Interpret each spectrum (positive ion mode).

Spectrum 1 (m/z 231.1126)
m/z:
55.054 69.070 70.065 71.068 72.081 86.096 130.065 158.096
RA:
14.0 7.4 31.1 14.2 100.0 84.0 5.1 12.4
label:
[C4H7+] [C5H9+] [C4H8N+] - [C4H10N+] - [C9H8N+ indolylmethyl (quinolinium)] [C11H12N+ loss of C2H3NO2]
-> [M+H]+ of C13H14N2O2, probably Tetrahydroharman-3-carboxylic acid, CC1NC(C(=O)O)Cc2c1[nH]c1ccccc21. Confidence 0.83. The spectrum may be mixed. Elutes at 4.6 min. Energy setting: 50.
Chance of each structure for C13H14N2O2 [M+H]+: Tetrahydroharman-3-carboxylic acid, CC1NC(C(=O)O)Cc2c1[nH]c1ccccc21 (0.83); not listed (0.17)

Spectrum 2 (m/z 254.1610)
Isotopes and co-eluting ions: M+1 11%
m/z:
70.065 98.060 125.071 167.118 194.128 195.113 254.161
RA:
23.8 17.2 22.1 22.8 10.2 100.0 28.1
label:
[C4H8N+] [C5H8NO+] [C6H9N2O+] [C9H15N2O+ loss of C2H5N3O] [C10H16N3O+ loss of CH4N2O] [C10H15N2O2+ loss of CH5N3] [precursor]
-> [M+H]+ of C11H19N5O2; a weak lead is Verpacamide A, NC(N)=NCCCC1NC(=O)C2CCCN2C1=O or something close to it. Class: Carboxylic acids and derivatives. Confidence 0.59. Elutes at 4.6 min. Energy setting: 50.
Chance of each structure for C11H19N5O2 [M+H]+: Verpacamide A, NC(N)=NCCCC1NC(=O)C2CCCN2C1=O (0.59); not listed (0.41)

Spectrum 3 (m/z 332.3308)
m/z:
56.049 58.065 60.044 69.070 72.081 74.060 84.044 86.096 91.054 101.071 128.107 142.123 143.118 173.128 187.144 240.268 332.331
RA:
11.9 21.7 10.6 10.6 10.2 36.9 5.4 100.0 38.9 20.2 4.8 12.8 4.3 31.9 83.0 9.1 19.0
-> Likely Benzyl-dimethyl-tetradecylammonium, CCCCCCCCCCCCCC[N+](C)(C)Cc1ccccc1 or a close isomer (C23H42N, [M]+). The spectrum may be mixed. Elutes at 4.6 min. Energy setting: 50.

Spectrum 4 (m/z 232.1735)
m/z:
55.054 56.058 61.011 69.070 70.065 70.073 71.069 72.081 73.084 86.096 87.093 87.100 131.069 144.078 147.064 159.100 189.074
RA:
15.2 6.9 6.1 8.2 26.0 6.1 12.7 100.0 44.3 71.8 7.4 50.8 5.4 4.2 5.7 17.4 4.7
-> [M+H]+ of C11H22N2O3; a weak lead is ValylIsoleucine, CCC(C)C(NC(=O)C(N)C(C)C)C(=O)O or something close to it. Class: Carboxylic acids and derivatives. What was isolated is the M+1 isotope of that ion. Confidence 0.51. Elutes at 4.6 min. Energy setting: 50.

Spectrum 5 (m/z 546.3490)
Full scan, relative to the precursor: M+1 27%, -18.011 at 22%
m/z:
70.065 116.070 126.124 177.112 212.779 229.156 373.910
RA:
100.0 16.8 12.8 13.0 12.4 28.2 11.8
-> Small ions: 116.070 C5H10NO2+, 70.065 C4H8N+. Often a marker: 70.065 (proline immonium); isomers are possible. Formula: undetermined. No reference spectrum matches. Elutes at 4.6 min. Energy setting: 50.

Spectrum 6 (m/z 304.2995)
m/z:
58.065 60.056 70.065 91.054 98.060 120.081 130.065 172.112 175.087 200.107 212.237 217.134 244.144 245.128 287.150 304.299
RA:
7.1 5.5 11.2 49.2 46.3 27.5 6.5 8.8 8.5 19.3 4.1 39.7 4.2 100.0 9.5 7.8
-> Tentative composition C21H38N+. Much of the strong signal is not assigned to this ion. The spectrum may be mixed. Elutes at 4.6 min. Energy setting: 50.

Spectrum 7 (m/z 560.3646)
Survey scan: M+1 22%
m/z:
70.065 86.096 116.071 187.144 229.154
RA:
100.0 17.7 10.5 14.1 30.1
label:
[C4H8N+] [C5H12N+] [C5H10NO2+] [C9H19N2O2+] [C11H21N2O3+]
-> Tentative composition C26H50N5O8+. This ion alone may not settle the call. Confidence 0.54. Elutes at 4.6 min. Energy setting: 50.

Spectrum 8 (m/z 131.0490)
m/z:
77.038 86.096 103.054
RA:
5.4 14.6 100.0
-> Precursor loses CO to 103.054. Small ions: 103.054 C8H7+, 77.038 C6H5+. Formula: undetermined. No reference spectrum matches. Elutes at 4.6 min. Energy setting: 50.

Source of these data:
Organism: Escherichia coli
Instrument: Thermo Orbitrap Exploris 240
Time: 2 h
Dose: 4x MIC
Material: culture supernatant
Strain: clinical isolate
Study: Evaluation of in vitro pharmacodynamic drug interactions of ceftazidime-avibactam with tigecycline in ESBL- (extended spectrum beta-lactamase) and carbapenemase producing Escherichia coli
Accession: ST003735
